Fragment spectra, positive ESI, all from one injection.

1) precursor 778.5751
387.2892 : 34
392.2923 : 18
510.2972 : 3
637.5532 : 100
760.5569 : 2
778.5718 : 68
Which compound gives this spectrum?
Composition C45H81NO7P+; not identified further. Retention time: 7.3 min.

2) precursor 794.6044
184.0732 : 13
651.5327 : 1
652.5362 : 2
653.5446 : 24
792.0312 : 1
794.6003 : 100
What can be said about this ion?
Tentatively the lipid PC O-36:2 (C44H86NO7P, [M+Na]+). Another ion of the same compound would help confirm this. Estimated probability 0.64. Retention time: 7.3 min.

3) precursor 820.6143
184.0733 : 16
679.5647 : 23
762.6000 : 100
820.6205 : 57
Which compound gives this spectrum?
Ion formula probably C46H88NNaO7P+. Another ion of the same compound would help confirm this. Much of the strong signal is not assigned to this ion. Retention time: 7.3 min.

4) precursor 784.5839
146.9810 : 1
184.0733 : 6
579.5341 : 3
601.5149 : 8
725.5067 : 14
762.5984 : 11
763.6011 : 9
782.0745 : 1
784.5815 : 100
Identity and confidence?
Likely formula C42H84NO8P ([M+Na]+, ion C42H84NNaO8P+). Likely class: Glycerophospholipids. Estimated probability 0.86. Retention time: 7.4 min.
Annotated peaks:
  784.5815 C42H84NNaO8P+ precursor
  725.5067 C39H75NaO8P+
  146.9810 C2H5NaO4P+

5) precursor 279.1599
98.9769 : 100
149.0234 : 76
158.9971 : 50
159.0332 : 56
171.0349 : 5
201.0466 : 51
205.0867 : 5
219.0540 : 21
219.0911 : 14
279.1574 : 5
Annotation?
Probably not a sample metabolite as such: calcium adduct ion, CaC10H27N2O4+. Estimated probability 0.73. Retention time: 7.5 min.

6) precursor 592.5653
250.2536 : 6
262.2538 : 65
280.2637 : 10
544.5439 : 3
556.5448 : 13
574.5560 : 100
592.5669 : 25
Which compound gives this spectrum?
Tentatively the lipid Cer 38:2;O2 (C38H73NO3, [M+H]+). Estimated probability 0.59. Retention time: 7.5 min.
Annotated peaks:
  592.5669 C38H74NO3+ precursor
  574.5560 C38H72NO2+
  556.5448 C38H70NO+
  280.2637 C18H34NO+
  262.2538 C18H32N+
  250.2536 C17H32N+

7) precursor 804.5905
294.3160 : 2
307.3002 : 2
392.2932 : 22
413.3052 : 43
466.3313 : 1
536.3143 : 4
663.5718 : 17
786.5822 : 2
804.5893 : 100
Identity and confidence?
Tentatively the lipid PE O-42:7 (C47H82NO7P, [M+H]+). Estimated probability 0.63. Retention time: 7.5 min.
Annotated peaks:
  804.5893 C47H83NO7P+ precursor
  786.5822 C47H81NO6P+
  663.5718 C45H75O3+
  536.3143 C29H47NO6P+

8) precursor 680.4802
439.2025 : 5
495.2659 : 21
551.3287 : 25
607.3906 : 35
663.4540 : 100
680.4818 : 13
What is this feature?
[M+NH4]+ of C42H63O4P; probably Tris(2,4-di-tert-butylphenyl)phosphate, CC(C)(C)c1ccc(OP(=O)(Oc2ccc(C(C)(C)C)cc2C(C)(C)C)Oc2ccc(C(C)(C)C)cc2C(C)(C)C)c(C(C)(C)C)c1 or a near isomer. Likely class: Organic phosphoric acids and derivatives. Estimated probability 0.78. Retention time: 7.6 min.
Annotated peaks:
  680.4818 C42H67NO4P+ precursor
  663.4540 C42H64O4P+
  607.3906 C38H56O4P+
  551.3287 C34H48O4P+
  495.2659 C30H40O4P+
  439.2025 C26H32O4P+
Candidates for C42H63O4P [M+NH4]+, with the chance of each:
  Tris(2,4-di-tert-butylphenyl)phosphate, CC(C)(C)c1ccc(OP(=O)(Oc2ccc(C(C)(C)C)cc2C(C)(C)C)Oc2ccc(C(C)(C)C)cc2C(C)(C)C)c(C(C)(C)C)c1: 0.36
  tris(3,5-ditert-butylphenyl) phosphate, CC(C)(C)c1cc(OP(=O)(Oc2cc(C(C)(C)C)cc(C(C)(C)C)c2)Oc2cc(C(C)(C)C)cc(C(C)(C)C)c2)cc(C(C)(C)C)c1: 0.04
  none of these: 0.60

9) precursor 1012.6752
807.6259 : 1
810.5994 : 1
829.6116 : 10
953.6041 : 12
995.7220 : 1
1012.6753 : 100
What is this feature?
Ion formula probably C60H96NNaO8P+. Likely class: Glycerophospholipids. Estimated probability 0.73. Retention time: 7.8 min.
Annotated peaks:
  1012.6753 C60H96NNaO8P+ precursor
  953.6041 C57H87NaO8P+

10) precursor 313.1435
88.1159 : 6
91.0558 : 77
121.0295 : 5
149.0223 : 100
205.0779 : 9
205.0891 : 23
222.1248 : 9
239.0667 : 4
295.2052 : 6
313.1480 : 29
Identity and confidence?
Ion formula probably C19H21O4+. This scan alone may not settle the call. Retention time: 7.8 min.

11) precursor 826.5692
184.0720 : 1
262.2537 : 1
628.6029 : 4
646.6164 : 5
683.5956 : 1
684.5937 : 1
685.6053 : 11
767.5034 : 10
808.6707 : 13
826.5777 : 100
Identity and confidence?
Ion formula probably C47H82NNaO7P+. Another ion of the same compound would help confirm this. Estimated probability 0.72. Retention time: 7.8 min.
Annotated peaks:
  826.5777 C47H82NNaO7P+ precursor
  767.5034 C44H73NaO7P+
  646.6164 C42H80NO3+
  262.2537 C18H32N+

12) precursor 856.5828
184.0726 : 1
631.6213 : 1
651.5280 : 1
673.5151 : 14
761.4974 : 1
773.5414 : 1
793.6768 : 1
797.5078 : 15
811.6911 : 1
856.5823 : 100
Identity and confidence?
Likely formula C48H84NO8P ([M+Na]+, ion C48H84NNaO8P+). Likely class: Glycerophospholipids. Estimated probability 0.87. Retention time: 7.9 min.
Annotated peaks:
  856.5823 C48H84NNaO8P+ precursor
  797.5078 C45H75NaO8P+
  773.5414 C44H79NaO7P+
  631.6213 C46H79+

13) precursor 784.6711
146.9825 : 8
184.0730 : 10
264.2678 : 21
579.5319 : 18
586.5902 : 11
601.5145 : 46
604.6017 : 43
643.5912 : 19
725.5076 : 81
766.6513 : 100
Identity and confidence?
Ion formula probably C46H90NO8+. This scan alone may not settle the call. Estimated probability 0.72. Retention time: 7.9 min.
Annotated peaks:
  766.6513 C46H88NO7+
  643.5912 C39H79O6+
  604.6017 C40H78NO2+
  586.5902 C40H76NO+
  579.5319 C37H71O4+
  264.2678 C18H34N+
  184.0730 C9H12O4+•

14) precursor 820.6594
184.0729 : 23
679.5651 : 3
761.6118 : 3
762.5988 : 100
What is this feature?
Tentatively the lipid HexCer 41:1;O2 (C47H91NO8, [M+Na]+). Another ion of the same compound would help confirm this. Estimated probability 0.65. Retention time: 7.9 min.

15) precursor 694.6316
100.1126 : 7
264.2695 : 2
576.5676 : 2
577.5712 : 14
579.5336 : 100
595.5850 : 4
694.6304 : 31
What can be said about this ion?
Ion formula probably C43H84NO5+. Estimated probability 0.70. Retention time: 8.0 min.
Annotated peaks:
  694.6304 C43H84NO5+ precursor
  595.5850 C42H75O+
  579.5336 C37H71O4+
  577.5712 C42H73+
  100.1126 C6H14N+

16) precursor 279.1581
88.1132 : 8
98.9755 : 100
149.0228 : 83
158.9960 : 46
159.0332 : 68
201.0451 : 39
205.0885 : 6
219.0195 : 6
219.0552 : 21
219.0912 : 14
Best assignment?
Probably not a sample metabolite as such: calcium adduct ion, CaC10H27N2O4+. Estimated probability 0.73. Retention time: 8.0 min.

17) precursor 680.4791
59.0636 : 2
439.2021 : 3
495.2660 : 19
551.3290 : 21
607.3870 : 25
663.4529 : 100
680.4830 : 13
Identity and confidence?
[M+NH4]+ of C42H63O4P; probably Tris(2,4-di-tert-butylphenyl)phosphate, CC(C)(C)c1ccc(OP(=O)(Oc2ccc(C(C)(C)C)cc2C(C)(C)C)Oc2ccc(C(C)(C)C)cc2C(C)(C)C)c(C(C)(C)C)c1 or a near isomer. Likely class: Organic phosphoric acids and derivatives. Estimated probability 0.78. Retention time: 8.0 min.
Annotated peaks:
  680.4830 C42H67NO4P+ precursor
  663.4529 C42H64O4P+
  551.3290 C34H48O4P+
  495.2660 C30H40O4P+
Candidates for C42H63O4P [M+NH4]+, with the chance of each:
  Tris(2,4-di-tert-butylphenyl)phosphate, CC(C)(C)c1ccc(OP(=O)(Oc2ccc(C(C)(C)C)cc2C(C)(C)C)Oc2ccc(C(C)(C)C)cc2C(C)(C)C)c(C(C)(C)C)c1: 0.36
  tris(3,5-ditert-butylphenyl) phosphate, CC(C)(C)c1cc(OP(=O)(Oc2cc(C(C)(C)C)cc(C(C)(C)C)c2)Oc2cc(C(C)(C)C)cc(C(C)(C)C)c2)cc(C(C)(C)C)c1: 0.04
  none of these: 0.60

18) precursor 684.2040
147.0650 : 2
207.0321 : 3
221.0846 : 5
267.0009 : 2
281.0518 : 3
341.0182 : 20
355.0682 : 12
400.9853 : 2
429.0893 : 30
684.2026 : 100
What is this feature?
Reads as siloxane background ion. Estimated probability 0.95. Retention time: 8.1 min.

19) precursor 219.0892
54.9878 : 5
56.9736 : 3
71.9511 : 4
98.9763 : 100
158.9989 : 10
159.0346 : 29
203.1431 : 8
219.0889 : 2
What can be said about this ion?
Reads as metal adduct ion. Estimated probability 0.71. Retention time: 8.1 min.

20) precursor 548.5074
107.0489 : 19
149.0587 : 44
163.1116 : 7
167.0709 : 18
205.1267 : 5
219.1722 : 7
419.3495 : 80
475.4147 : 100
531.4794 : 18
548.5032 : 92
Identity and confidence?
[M+NH4]+ of C35H62O3; probably Irganox 1076, CCCCCCCCCCCCCCCCCCOC(=O)CCc1cc(C(C)(C)C)c(O)c(C(C)(C)C)c1 or a near isomer. Likely class: Fatty Acyls. Estimated probability 0.90. Retention time: 8.1 min.
Annotated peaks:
  548.5032 C35H66NO3+ precursor
  531.4794 C35H63O3+
  475.4147 C31H55O3+
  419.3495 C27H47O3+
  167.0709 C9H11O3+
  163.1116 C11H15O+
  107.0489 C7H7O+
Candidates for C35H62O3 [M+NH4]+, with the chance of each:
  Irganox 1076, CCCCCCCCCCCCCCCCCCOC(=O)CCc1cc(C(C)(C)C)c(O)c(C(C)(C)C)c1: 0.41
  none of these: 0.59

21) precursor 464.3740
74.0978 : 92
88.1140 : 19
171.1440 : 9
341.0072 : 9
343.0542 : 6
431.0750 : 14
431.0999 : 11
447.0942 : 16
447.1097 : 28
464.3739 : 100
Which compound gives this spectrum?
Ion formula probably C28H50NO4+. This scan alone may not settle the call. Retention time: 8.1 min.

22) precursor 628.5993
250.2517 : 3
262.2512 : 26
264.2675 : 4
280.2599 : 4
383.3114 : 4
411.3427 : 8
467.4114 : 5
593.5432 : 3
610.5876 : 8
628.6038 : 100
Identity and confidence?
Ion formula probably C42H78NO2+. This scan alone may not settle the call. Retention time: 8.1 min.

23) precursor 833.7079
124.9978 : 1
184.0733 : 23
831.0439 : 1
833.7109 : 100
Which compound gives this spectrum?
Probably SM 42:0;O3, C47H97N2O7P, as [M+H]+. Estimated probability 0.82. Retention time: 8.2 min.
Annotated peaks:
  833.7109 C47H98N2O7P+ precursor
  184.0733 C5H15NO4P+

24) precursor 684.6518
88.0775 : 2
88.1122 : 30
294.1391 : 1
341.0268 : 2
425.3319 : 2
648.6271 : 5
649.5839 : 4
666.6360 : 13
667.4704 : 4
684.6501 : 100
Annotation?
Tentatively the lipid Cer 42:0;O4 (C42H85NO5, [M+H]+). This scan alone may not settle the call. Estimated probability 0.53. Retention time: 8.3 min.
Annotated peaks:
  684.6501 C42H86NO5+ precursor
  666.6360 C42H84NO4+
  648.6271 C42H82NO3+
  88.1122 C5H14N+

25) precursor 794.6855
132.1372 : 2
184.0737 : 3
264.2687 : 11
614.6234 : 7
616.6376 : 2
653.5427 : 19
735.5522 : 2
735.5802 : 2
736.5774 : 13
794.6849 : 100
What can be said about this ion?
Composition C48H92NO7+; not identified further. This scan alone may not settle the call. Retention time: 8.4 min.

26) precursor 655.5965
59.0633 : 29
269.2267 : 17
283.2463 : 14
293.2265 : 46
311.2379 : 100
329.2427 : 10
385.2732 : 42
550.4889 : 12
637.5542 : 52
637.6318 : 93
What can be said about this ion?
Ion formula probably C39H79N2O5+. Another ion of the same compound would help confirm this. Retention time: 8.4 min.

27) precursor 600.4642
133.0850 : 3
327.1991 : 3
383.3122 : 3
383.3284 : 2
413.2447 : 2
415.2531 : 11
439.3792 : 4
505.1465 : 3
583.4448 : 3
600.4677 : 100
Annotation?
[M+NH4]+ of C30H62O10; probably Polidocanol, CCCCCCCCCCCCOCCOCCOCCOCCOCCOCCOCCOCCOCCO or a near isomer. Likely class: Organooxygen compounds. Estimated probability 0.73. Retention time: 8.5 min.
Annotated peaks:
  600.4677 C30H66NO10+ precursor
  583.4448 C30H63O10+
  439.3792 C27H51O4+
  415.2531 C18H39O10+
  133.0850 C6H13O3+
Candidates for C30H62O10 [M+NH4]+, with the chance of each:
  Polidocanol, CCCCCCCCCCCCOCCOCCOCCOCCOCCOCCOCCOCCOCCO: 0.29
  CCCCCCCCCCC(C)OCCOCCOCCOCCOCCOCCOCCOCCOCCO (in silico): 0.04
  none of these: 0.67

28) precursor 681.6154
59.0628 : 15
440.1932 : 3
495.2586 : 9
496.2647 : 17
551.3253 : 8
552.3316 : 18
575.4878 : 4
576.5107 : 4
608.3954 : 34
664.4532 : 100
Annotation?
Composition C41H81N2O5+; not identified further. Another ion of the same compound would help confirm this. Much of the strong signal is not assigned to this ion. Retention time: 8.5 min.

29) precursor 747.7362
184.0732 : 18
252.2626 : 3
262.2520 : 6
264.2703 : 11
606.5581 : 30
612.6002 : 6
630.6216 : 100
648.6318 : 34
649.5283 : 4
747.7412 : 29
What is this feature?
Ranked ion formulas (unconfirmed): C48H95N2O3+ (48% of fragment height). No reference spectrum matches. Retention time: 8.5 min.

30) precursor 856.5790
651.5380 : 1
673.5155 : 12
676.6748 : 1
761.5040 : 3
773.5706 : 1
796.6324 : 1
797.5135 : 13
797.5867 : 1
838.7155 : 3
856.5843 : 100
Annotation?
Likely formula C48H84NO8P ([M+Na]+, ion C48H84NNaO8P+). Likely class: Glycerophospholipids. Estimated probability 0.85. Retention time: 8.5 min.
Annotated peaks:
  856.5843 C48H84NNaO8P+ precursor
  797.5135 C45H75NaO8P+

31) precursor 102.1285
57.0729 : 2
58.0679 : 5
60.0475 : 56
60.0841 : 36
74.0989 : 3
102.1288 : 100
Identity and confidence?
Ion formula probably C6H16N+. Retention time: 8.6 min.

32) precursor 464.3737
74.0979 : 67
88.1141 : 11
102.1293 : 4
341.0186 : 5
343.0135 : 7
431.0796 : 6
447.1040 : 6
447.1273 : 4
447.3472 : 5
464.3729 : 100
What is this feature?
Ion formula probably C28H50NO4+. This scan alone may not settle the call. Retention time: 8.6 min.

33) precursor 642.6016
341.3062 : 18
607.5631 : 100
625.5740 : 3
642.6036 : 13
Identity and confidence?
Ion formula probably C39H80NO5+. Retention time: 8.9 min.
Annotated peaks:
  642.6036 C39H80NO5+ precursor
  607.5631 C39H75O4+
  341.3062 C21H41O3+

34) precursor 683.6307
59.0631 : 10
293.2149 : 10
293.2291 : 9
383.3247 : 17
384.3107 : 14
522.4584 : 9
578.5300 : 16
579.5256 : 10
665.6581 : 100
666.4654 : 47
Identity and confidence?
Composition C41H83N2O5+; not identified further. Another ion of the same compound would help confirm this. Retention time: 8.9 min.

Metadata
Organism: Mus musculus
Sample metadata: enos background: +/+; health: control; material: retina; genotype: db/m
Dataset: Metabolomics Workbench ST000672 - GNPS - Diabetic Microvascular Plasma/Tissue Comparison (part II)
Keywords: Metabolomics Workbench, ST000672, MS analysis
